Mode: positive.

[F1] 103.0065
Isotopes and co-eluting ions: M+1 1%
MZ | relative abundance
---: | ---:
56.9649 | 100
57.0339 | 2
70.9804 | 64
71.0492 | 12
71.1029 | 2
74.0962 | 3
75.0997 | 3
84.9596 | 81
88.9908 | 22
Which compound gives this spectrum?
Reads as inorganic or metal-containing ion. Eluted at 8.6 min. Energy setting: 60.

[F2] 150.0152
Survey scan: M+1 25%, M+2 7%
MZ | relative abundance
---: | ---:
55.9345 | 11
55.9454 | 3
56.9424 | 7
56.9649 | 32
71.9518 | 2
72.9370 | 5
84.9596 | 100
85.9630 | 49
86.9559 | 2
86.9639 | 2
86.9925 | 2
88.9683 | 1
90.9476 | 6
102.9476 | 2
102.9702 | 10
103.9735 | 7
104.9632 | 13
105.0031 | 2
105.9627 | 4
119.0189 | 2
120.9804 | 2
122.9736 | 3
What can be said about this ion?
Reads as inorganic or metal-containing ion. Eluted at 8.6 min. Energy setting: 60.

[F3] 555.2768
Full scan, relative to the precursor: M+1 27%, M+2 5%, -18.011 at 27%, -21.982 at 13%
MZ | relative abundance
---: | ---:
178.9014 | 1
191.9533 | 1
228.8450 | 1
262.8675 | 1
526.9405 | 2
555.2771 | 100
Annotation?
Best ion formula, uncertain: C26H44NaO11+. This scan alone may not settle the call. Eluted at 8.7 min. Energy setting: 60.

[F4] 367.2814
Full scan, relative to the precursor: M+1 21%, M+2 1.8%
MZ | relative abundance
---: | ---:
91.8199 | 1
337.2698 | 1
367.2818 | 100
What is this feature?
Best ion formula, uncertain: C20H40NaO4+. This scan alone may not settle the call. Eluted at 8.7 min. Energy setting: 60.

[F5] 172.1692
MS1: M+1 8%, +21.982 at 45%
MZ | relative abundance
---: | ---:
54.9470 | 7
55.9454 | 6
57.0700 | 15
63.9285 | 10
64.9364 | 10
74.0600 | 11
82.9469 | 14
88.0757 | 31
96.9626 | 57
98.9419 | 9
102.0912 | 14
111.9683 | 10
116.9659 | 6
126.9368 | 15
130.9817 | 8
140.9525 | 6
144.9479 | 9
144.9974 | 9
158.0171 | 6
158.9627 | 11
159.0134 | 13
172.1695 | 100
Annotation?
Ion formula C10H22NO+; adduct and structure open. Eluted at 8.7 min. Energy setting: 60.

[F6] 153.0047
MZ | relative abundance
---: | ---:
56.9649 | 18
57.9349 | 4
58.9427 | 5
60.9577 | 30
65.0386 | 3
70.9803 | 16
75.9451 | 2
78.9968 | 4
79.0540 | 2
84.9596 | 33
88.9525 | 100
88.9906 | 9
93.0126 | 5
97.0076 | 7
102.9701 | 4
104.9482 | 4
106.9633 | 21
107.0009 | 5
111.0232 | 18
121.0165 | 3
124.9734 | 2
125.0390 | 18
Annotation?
Reads as inorganic or metal-containing ion. This scan alone may not settle the call. The spectrum may be mixed. Eluted at 8.7 min. Energy setting: 60.

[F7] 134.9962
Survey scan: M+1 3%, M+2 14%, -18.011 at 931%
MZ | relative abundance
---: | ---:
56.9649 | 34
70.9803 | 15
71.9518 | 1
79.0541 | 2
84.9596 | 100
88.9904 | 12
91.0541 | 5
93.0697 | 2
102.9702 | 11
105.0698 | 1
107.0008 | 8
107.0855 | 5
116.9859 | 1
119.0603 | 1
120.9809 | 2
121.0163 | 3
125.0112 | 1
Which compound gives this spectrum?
Reads as calcium adduct ion (CaC2H7O4+). Eluted at 8.7 min. Energy setting: 60.

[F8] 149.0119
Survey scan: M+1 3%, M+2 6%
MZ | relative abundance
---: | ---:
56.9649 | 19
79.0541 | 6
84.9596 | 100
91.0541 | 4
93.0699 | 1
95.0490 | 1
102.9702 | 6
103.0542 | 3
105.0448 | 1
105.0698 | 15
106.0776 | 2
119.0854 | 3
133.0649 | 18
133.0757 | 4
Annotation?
Reads as calcium adduct ion (CaC3H9O4+). Eluted at 8.8 min. Energy setting: 60.

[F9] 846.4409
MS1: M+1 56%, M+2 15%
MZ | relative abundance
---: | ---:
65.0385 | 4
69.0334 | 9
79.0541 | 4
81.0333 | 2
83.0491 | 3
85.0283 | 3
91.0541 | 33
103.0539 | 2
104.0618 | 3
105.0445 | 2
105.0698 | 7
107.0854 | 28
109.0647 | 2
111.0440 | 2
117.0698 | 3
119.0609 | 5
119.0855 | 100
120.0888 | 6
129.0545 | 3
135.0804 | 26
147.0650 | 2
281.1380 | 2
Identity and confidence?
Low-mass fragments fit 135.0804 C9H11O+, 119.0855 C9H11+, 107.0854 C8H11+, 105.0698 C8H9+, 91.0541 C7H7+, 69.0334 C4H5O+. Often a marker: 91.0541 (benzyl or tropylium); isomers are possible. Eluted at 8.8 min. Energy setting: 60.

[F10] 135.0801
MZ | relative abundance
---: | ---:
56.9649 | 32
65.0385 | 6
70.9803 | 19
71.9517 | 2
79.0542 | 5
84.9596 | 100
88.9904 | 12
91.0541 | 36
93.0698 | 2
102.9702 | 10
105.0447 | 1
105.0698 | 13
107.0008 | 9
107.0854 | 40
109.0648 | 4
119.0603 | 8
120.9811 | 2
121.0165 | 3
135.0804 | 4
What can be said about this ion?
Ion formula C9H11O+; adduct and structure open. Possibly formed in the source. Much of the strong signal is not assigned to this ion. The spectrum may be mixed. Eluted at 8.8 min. Energy setting: 60.

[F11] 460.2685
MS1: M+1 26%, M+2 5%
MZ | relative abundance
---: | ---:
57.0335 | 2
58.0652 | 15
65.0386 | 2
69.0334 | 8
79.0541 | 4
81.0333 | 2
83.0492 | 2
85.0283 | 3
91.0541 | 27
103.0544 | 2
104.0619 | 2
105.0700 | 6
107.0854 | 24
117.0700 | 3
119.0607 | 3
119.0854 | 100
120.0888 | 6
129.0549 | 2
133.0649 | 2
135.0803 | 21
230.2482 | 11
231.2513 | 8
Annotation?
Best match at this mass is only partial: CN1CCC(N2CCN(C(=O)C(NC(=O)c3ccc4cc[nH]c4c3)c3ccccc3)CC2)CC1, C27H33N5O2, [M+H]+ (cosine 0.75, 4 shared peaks). Formula candidates: C26H38NO6+, score 0.86. If C26H38NO6+: fragments: 230.2482 C14H32NO+, 135.0803 C9H11O+, 119.0854 C9H11+, 107.0854 C8H11+, 105.0700 C8H9+, 91.0541 C7H7+, 69.0334 C4H5O+, 58.0652 C3H8N+. Eluted at 8.8 min. Energy setting: 60.

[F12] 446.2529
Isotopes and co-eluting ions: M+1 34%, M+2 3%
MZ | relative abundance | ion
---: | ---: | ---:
57.0337 | 3 | 
69.0333 | 11 | C4H5O+
79.0540 | 4 | C6H7+
81.0336 | 3 | 
83.0488 | 4 | 
85.0284 | 3 | 
91.0541 | 33 | C7H7+
93.0698 | 2 | 
103.0540 | 3 | 
104.0620 | 2 | 
105.0699 | 9 | C8H9+
107.0854 | 39 | C8H11+
109.0647 | 3 | 
111.0440 | 2 | 
117.0700 | 3 | 
119.0608 | 5 | 
119.0855 | 100 | C9H11+
120.0888 | 4 | 
129.0547 | 3 | 
133.0651 | 2 | 
135.0804 | 25 | C9H11O+
140.1073 | 3 | 
Identity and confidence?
C25H36NO6+; most likely C25H32O6 as [M+NH4]+. No structure assigned. Eluted at 8.8 min. Energy setting: 60.
Ranked candidates for C25H32O6 [M+NH4]+: Cc1ccc(C2OC(C(O)CO)C3OC(c4ccc(C)c(C)c4)OC(C)C3O2)cc1C 0.13; Cc1ccc(C2OC3COC(c4ccc(C(C)C)cc4)OC3C(C(O)CO)O2)cc1C 0.09; Cc1ccc(C2OCC3OC(c4ccc(C(C)C)cc4)OC(C(O)CO)C3O2)cc1C 0.05; none of these 0.73

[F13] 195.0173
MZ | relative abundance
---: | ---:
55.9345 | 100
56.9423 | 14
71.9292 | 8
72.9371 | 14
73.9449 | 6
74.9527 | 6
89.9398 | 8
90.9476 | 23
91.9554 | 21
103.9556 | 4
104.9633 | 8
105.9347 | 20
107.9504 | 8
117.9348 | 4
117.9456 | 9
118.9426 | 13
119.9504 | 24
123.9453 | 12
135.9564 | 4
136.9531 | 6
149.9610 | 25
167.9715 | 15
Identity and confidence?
Reads as inorganic or metal-containing ion. The spectrum may be mixed. Eluted at 8.8 min. Energy setting: 60.

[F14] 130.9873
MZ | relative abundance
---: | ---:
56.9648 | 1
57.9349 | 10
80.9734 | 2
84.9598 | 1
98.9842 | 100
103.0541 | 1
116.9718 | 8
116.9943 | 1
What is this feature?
Reads as inorganic or metal-containing ion. The spectrum may be mixed. Eluted at 8.9 min. Energy setting: 60.

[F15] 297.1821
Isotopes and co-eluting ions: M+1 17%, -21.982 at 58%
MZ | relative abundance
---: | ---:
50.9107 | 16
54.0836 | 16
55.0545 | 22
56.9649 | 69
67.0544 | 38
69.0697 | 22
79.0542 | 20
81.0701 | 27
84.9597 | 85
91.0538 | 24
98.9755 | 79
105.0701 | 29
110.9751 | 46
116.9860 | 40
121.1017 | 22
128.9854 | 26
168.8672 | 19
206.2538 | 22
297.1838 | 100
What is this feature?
Low-mass fragments fit 105.0701 C8H9+, 91.0538 C7H7+, 81.0701 C6H9+, 79.0542 C6H7+, 69.0697 C5H9+, 67.0544 C5H7+, 55.0545 C4H7+. Often a marker: 91.0538 (benzyl or tropylium); isomers are possible. Eluted at 8.9 min. Energy setting: 60.

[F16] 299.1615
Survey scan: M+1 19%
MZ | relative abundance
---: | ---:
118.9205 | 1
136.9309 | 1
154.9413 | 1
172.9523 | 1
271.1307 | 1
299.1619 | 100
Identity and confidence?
Ion formula C17H24NaO3+; adduct and structure open. Another ion of the same compound would help confirm this. Eluted at 8.9 min. Energy setting: 60.

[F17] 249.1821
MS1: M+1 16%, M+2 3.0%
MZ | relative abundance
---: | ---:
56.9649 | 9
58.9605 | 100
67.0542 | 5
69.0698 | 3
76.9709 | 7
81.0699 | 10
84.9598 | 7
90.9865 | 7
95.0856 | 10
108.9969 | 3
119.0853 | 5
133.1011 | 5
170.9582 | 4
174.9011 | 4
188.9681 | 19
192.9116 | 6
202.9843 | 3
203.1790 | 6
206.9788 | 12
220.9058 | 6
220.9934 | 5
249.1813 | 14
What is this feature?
Low-mass fragments fit 95.0856 C7H11+, 81.0699 C6H9+, 67.0542 C5H7+. Eluted at 9.0 min. Energy setting: 60.

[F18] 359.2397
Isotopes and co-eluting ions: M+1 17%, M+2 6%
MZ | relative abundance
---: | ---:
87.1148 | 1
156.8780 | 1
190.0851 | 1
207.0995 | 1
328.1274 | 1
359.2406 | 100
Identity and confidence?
Ion formula C17H36NaO6+; adduct and structure open. Another ion of the same compound would help confirm this. Eluted at 9.0 min. Energy setting: 60.

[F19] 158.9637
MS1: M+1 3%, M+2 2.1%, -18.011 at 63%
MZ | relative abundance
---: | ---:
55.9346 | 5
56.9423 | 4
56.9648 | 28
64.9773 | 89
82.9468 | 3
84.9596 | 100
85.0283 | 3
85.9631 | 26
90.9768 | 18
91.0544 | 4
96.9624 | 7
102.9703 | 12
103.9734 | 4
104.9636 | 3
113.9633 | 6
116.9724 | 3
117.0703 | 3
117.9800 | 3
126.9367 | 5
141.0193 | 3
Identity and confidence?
Reads as inorganic or metal-containing ion. Eluted at 9.0 min. Energy setting: 60.

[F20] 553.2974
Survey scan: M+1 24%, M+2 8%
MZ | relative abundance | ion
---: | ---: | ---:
95.0099 | 1 | C3H4NaO2+
138.1180 | 1 | 
184.0335 | 1 | 
185.0421 | 2 | C6H10NaO5+
201.0370 | 1 | C6H10NaO6+
203.0528 | 2 | C6H12NaO6+
240.9193 | 1 | 
259.0781 | 3 | C9H16NaO7+
271.1577 | 1 | 
281.2030 | 1 | 
331.1000 | 3 | C12H20NaO9+
391.2458 | 2 | C21H36NaO5+ loss of C6H10O5
421.3061 | 1 | 
441.2134 | 1 | 
483.2184 | 4 | C22H36NaO10+ loss of C5H10
484.2226 | 1 | 
535.2847 | 1 | 
553.2982 | 100 | C27H46NaO10+ precursor
Best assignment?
A weak lead: MGMG 18:3;O, C27H46O10, [M+Na]+. Eluted at 9.0 min. Energy setting: 60.

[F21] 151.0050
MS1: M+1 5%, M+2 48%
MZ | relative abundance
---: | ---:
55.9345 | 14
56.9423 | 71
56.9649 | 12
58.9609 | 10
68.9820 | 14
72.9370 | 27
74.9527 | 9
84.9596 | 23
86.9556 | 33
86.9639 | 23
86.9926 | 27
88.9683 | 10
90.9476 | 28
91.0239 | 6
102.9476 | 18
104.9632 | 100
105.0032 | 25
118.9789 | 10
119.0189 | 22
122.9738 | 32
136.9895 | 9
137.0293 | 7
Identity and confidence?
Reads as inorganic or metal-containing ion. Eluted at 9.0 min. Energy setting: 60.

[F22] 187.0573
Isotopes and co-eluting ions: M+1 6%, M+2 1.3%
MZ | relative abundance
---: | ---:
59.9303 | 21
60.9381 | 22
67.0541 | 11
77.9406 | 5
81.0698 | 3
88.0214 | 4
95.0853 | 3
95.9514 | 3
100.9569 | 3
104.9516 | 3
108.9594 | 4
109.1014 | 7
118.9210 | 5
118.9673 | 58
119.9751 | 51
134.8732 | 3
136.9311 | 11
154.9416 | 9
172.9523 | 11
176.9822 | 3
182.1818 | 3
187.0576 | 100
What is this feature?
Reads as inorganic or metal-containing ion. Eluted at 9.0 min. Energy setting: 60.

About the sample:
Source: Quercus ilex
MS platform: Thermo Q Exactive Orbitrap
Sample: method: positive mode; time: day 12; treatment: control (watered, not inoculated); material: leaf; chromatography: Reversed phase; ACQUITY UPLC BEH C18 (100 x 2.1mm,1.7um)
Project: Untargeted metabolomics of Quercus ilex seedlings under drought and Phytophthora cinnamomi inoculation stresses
